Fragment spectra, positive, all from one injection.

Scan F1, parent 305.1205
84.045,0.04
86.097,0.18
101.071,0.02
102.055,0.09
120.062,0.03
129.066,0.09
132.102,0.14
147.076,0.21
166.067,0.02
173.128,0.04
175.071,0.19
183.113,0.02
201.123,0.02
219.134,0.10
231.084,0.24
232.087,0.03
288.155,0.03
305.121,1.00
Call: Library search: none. Formula: undetermined. Fragments with one fitting formula: 147.076 C5H11N2O3+, 132.102 C6H14NO2+, 129.066 C5H9N2O2+, 102.055 C4H8NO2+, 101.071 C4H9N2O+, 86.097 C5H12N+, 84.045 C4H6NO+. Possible markers: 86.097 (leucine or isoleucine immonium). Elutes at 0.7 min.

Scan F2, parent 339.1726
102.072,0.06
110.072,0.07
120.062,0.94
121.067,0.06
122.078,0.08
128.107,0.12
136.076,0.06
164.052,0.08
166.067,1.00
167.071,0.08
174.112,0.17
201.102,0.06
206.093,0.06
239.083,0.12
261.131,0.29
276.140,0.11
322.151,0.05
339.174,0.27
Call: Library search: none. Formula: undetermined. Fragments with one fitting formula: 136.076 C8H10NO+, 128.107 C7H14NO+. Elutes at 0.7 min.

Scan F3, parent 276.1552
86.097,0.52 C5H12N+
87.100,0.04
99.056,0.20 C4H7N2O+
117.066,0.28 C4H9N2O2+
120.062,0.08
132.102,0.44 C6H14NO2+
133.106,0.04
145.061,0.30 C5H9N2O3+
155.118,0.04
166.068,0.04
173.128,0.06 C8H17N2O2+
201.123,0.04
213.083,0.03
219.134,0.09 C9H19N2O4+ (C2H3NO lost)
221.092,0.03
258.145,0.08 C11H20N3O4+ (H2O lost)
259.115,1.00
260.120,0.08
Call: Ion C11H22N3O5+, likely [M+H]+ of C11H21N3O5; structure open. Class: Carboxylic acids and derivatives. Elutes at 0.7 min.

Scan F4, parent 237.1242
86.097,0.10 C5H12N+
87.045,0.07 C4H7O2+
89.060,0.06
105.034,0.65 C7H5O+
106.037,0.05
120.062,0.20
120.081,1.00 C8H10N+
121.084,0.10
136.075,0.07 C8H10NO+
164.057,0.10
165.083,0.17
173.107,0.12 C11H13N2+ (CH2O2 + H2O lost)
181.047,0.06
192.051,0.05
201.102,0.29 C12H13N2O+ (2 H2O lost)
219.113,0.21 C12H15N2O2+ (H2O lost)
220.096,0.06 C12H14NO3+ (NH3 lost)
237.124,0.07 precursor
Call: Ion formula probably C12H17N2O3+. This spectrum alone may not be enough to confirm it. Elutes at 0.7 min.

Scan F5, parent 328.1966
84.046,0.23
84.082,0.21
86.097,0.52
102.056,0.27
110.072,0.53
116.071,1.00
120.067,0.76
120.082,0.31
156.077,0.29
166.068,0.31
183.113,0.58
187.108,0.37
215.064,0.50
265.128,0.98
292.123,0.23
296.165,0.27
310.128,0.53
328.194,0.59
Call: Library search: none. Formula: undetermined. Fragments with one fitting formula: 156.077 C6H10N3O2+, 116.071 C5H10NO2+, 86.097 C5H12N+. Possible markers: 86.097 (leucine or isoleucine immonium). Elutes at 0.7 min.

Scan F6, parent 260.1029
84.045,0.17 C4H6NO+
86.097,0.23
95.061,0.09 C5H7N2+
102.055,0.05 C4H8NO2+
105.034,0.99 C7H5O+ benzoyl
106.037,0.09
110.072,0.98 C5H8N3+ histidine immonium
111.075,0.06
132.102,0.27
196.087,0.18 C12H10N3+ (CH2O2 + H2O lost)
197.128,0.32
202.124,0.06
214.097,1.00 C12H12N3O+ (CH2O2 lost)
215.101,0.17
229.068,0.05
242.092,0.09 C13H12N3O2+ (H2O lost)
243.134,0.26
260.103,0.53 precursor
Call: [M+H]+ of C13H13N3O3, probably 2-benzamido-3-(1H-imidazol-5-yl)propanoic acid, O=C(NC(Cc1cnc[nH]1)C(=O)O)c1ccccc1. Class: Carboxylic acids and derivatives. Elutes at 0.7 min.
Structure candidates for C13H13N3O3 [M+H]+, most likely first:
- 2-benzamido-3-(1H-imidazol-5-yl)propanoic acid, O=C(NC(Cc1cnc[nH]1)C(=O)O)c1ccccc1: 71%
- other: 29%

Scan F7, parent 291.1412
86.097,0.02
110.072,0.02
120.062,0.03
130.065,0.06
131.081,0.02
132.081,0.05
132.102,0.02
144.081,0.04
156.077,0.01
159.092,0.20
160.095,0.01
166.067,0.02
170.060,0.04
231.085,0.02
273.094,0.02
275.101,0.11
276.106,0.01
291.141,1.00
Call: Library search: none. Formula: undetermined. Fragments with one fitting formula: 156.077 C6H10N3O2+, 132.081 C9H10N+, 131.081 C5H11N2O2+, 86.097 C5H12N+. Elutes at 0.7 min.

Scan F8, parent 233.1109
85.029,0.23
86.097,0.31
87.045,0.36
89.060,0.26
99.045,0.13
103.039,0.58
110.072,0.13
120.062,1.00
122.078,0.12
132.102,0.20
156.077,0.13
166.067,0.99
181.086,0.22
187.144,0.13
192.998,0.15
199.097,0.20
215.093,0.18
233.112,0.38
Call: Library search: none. Formula: undetermined. Fragments with one fitting formula: 156.077 C6H10N3O2+, 132.102 C6H14NO2+, 89.060 C4H9O2+. Possible markers: 89.060 (polyethylene glycol unit). Elutes at 0.8 min.

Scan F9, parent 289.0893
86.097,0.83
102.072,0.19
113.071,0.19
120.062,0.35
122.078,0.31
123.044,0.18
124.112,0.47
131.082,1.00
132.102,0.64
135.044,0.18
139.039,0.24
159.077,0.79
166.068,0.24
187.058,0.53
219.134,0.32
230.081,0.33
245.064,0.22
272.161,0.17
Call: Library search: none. Formula: undetermined. Fragments with one fitting formula: 159.077 C6H11N2O3+, 131.082 C5H11N2O2+, 123.044 C7H7O2+, 113.071 C5H9N2O+, 86.097 C5H12N+. Possible markers: 86.097 (leucine or isoleucine immonium). Elutes at 0.8 min.

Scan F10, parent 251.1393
84.081,0.32 C5H10N+
86.061,0.10 C4H8NO+
89.060,0.08
102.072,0.26
103.039,0.30 C4H7O3+
105.034,1.00 C7H5O+
106.037,0.10
120.062,0.09
120.081,0.24 C8H10N+
122.078,0.10
148.093,0.20
166.087,0.34 C9H12NO2+ (C4H7NO lost)
188.107,0.12 C12H14NO+ (CH5NO2 lost)
190.104,0.19
215.118,0.22 C13H15N2O+ (2 H2O lost)
233.129,0.13 C13H17N2O2+ (H2O lost)
235.107,0.18
251.140,0.32 precursor
Call: Ion C13H19N2O3+, likely [M+H]+ of C13H18N2O3; structure open. Elutes at 0.9 min.
Structure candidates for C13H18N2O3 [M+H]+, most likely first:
- 2-amino-6-(phenylformamido)hexanoic acid, NC(CCCCNC(=O)c1ccccc1)C(=O)O: 31%
- 6-amino-2-benzamidohexanoic acid, NCCCCC(NC(=O)c1ccccc1)C(=O)O: 22%
- CNC(CCCNC(=O)c1ccccc1)C(=O)O (in silico): 3%
- other: 44%

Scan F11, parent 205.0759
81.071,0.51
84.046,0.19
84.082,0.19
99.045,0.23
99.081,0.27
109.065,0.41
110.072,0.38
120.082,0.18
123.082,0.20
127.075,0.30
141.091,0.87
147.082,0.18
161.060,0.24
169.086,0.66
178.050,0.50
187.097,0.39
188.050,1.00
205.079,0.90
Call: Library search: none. Formula: undetermined. Neutral losses: NH3 to 188.050. Fragments with one fitting formula: 127.075 C7H11O2+, 109.065 C7H9O+, 99.081 C6H11O+, 99.045 C5H7O2+, 81.071 C6H9+. Elutes at 0.9 min.

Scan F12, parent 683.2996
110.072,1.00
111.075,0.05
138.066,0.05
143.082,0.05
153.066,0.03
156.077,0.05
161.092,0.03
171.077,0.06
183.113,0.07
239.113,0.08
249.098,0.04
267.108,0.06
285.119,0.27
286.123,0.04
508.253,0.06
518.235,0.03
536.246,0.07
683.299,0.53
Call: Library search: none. Formula: undetermined. Fragments with one fitting formula: 171.077 C7H11N2O3+, 156.077 C6H10N3O2+. Elutes at 0.9 min.

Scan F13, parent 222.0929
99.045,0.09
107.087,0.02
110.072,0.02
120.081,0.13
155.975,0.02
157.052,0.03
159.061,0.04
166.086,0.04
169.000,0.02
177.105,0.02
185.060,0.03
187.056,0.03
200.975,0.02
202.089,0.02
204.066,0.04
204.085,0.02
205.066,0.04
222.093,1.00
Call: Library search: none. Formula: undetermined. Neutral losses: NH3 to 205.066, H2O + NH3 to 187.056. Fragments with one fitting formula: 99.045 C5H7O2+. Elutes at 0.9 min.

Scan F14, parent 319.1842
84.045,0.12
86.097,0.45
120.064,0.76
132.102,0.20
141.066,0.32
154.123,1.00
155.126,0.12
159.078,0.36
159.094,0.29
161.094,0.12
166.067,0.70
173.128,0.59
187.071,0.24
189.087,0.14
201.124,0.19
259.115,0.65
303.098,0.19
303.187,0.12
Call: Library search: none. Formula: undetermined. Fragments with one fitting formula: 132.102 C6H14NO2+, 86.097 C5H12N+, 84.045 C4H6NO+. Possible markers: 86.097 (leucine or isoleucine immonium). Elutes at 0.9 min.

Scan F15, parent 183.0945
120.062,0.94 C5H8F2N+ (CH5NO2 lost)
121.065,0.06
165.083,0.05 C6H11F2N2O+ (H2O lost)
166.067,1.00 C6H10F2NO2+ (NH3 lost)
167.071,0.08
183.098,0.16
Call: Tentatively eflornithine, NCCCC(N)(C(=O)O)C(F)F or a related isomer (C6H12F2N2O2, [M+H]+). Elutes at 0.9 min.
Structure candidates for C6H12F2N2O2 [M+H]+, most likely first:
- eflornithine, NCCCC(N)(C(=O)O)C(F)F: 50%
- (2,5-diamino-1,1-difluoropentan-2-yl) formate, NCCCC(N)(OC=O)C(F)F: 4%
- other: 46%

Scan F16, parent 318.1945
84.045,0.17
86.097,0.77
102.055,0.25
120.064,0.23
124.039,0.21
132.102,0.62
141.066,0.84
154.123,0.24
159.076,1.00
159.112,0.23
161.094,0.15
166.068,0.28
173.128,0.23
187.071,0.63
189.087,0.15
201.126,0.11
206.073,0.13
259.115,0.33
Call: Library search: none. Formula: undetermined. Fragments with one fitting formula: 154.123 C9H16NO+, 141.066 C6H9N2O2+, 132.102 C6H14NO2+, 102.055 C4H8NO2+, 86.097 C5H12N+, 84.045 C4H6NO+. Possible markers: 86.097 (leucine or isoleucine immonium), 84.045 (glutamate or glutamine fragment). Elutes at 1.0 min.

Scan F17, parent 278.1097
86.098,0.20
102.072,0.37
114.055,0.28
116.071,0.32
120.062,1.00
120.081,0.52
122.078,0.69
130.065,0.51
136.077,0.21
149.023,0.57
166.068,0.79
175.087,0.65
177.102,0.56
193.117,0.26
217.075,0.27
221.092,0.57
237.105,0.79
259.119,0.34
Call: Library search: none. Formula: undetermined. Fragments with one fitting formula: 120.081 C8H10N+, 116.071 C5H10NO2+, 114.055 C5H8NO2+. Possible markers: 120.081 (phenylalanine immonium). Elutes at 1.0 min.

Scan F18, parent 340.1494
84.045,0.21 C4H6NO+
102.055,0.40 C4H8NO2+
110.072,0.32 C5H8N3+
114.092,0.98 C6H12NO+
120.062,0.25
120.081,0.89 C8H10N+
129.066,0.34 C5H9N2O2+
139.113,0.12
147.076,0.73 C5H11N2O3+
158.156,0.13
166.069,0.41
166.088,1.00
167.090,0.14
175.071,0.64 C6H11N2O4+
183.097,0.14
183.115,0.21
253.118,0.26 C12H17N2O4+ (C3H5NO2 lost)
340.152,0.12 precursor
Call: The ion is C15H22N3O6+. Elutes at 1.0 min.

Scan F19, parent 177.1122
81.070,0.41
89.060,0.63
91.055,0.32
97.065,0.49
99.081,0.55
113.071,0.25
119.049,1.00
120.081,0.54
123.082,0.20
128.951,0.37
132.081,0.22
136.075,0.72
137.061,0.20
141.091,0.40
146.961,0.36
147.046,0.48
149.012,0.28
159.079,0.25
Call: The ion at 89.060 would be the monomer if this is a proton-bound dimer. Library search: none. Formula: undetermined. Neutral losses: 2 H2O to 141.091. Fragments with one fitting formula: 132.081 C9H10N+, 120.081 C8H10N+, 99.081 C6H11O+, 89.060 C4H9O2+. Possible markers: 120.081 (phenylalanine immonium), 89.060 (polyethylene glycol unit). Elutes at 1.1 min.

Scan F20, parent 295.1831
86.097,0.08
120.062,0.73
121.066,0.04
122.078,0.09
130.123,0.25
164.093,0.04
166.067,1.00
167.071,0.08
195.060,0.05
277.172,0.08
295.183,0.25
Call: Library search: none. Formula: undetermined. Fragments with one fitting formula: 130.123 C7H16NO+, 86.097 C5H12N+. Elutes at 1.1 min.

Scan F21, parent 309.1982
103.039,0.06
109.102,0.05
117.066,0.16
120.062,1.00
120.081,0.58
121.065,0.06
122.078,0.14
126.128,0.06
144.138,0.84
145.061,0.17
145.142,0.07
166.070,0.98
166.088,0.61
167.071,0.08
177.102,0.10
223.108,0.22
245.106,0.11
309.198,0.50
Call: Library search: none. Formula: undetermined. Fragments with one fitting formula: 126.128 C8H16N+, 120.081 C8H10N+, 103.039 C4H7O3+. Possible markers: 120.081 (phenylalanine immonium). Elutes at 1.2 min.

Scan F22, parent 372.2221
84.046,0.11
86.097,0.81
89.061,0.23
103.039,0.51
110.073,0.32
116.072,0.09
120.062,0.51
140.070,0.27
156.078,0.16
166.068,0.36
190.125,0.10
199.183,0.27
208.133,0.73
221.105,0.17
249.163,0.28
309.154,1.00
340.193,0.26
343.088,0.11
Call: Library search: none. Candidate ion formulas, none certain: C15H34NO9+, score 0.25. Fragments with one fitting formula: 103.039 C4H7O3+, 86.097 C5H12N+. Possible markers: 86.097 (leucine or isoleucine immonium). Elutes at 1.2 min.

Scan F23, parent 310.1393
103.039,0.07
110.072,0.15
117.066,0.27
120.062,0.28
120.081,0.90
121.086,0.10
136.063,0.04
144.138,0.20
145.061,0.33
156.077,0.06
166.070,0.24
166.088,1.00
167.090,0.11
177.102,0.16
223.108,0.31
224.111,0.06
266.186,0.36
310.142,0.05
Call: The ion is C14H20N3O5+. Elutes at 1.2 min.

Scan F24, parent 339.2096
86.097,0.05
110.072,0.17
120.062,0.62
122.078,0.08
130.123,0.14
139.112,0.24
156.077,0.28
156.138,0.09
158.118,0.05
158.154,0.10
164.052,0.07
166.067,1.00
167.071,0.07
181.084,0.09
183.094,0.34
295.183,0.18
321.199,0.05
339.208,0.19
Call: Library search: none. Formula: undetermined. Fragments with one fitting formula: 156.077 C6H10N3O2+, 130.123 C7H16NO+. Elutes at 1.2 min.

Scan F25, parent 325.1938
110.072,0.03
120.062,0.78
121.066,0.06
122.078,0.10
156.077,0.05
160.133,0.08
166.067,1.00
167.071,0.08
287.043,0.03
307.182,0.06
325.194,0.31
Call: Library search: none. Formula: undetermined. Fragments with one fitting formula: 160.133 C8H18NO2+. Elutes at 1.3 min.

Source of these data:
Source given for the study: Homo sapiens
Instrument: Q Exactive
Study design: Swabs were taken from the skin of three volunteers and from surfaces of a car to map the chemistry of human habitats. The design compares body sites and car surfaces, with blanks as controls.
Preparation in this study: Swabs extracted in solvent and analysed by LC-MS/MS on a Q Exactive.
Area: driver
Material: car surface swab
Dataset: MS Group 3 through 3
MassIVE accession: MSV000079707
